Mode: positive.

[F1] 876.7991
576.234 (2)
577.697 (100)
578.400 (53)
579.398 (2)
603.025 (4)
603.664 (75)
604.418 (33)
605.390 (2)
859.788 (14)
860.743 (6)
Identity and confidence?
Ion formula probably C55H106NO6+. A better scan would help confirm this. It comes off at 1680 s.

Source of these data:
Organism: Homo sapiens
Mass spectrometer: LTQ Velos ETD
Study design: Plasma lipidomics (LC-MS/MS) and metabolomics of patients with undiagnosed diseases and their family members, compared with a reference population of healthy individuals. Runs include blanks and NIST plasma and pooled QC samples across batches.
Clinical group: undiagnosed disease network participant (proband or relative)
Method: LC-MS/MS lipidomics, positive mode
Material: blood plasma
Title: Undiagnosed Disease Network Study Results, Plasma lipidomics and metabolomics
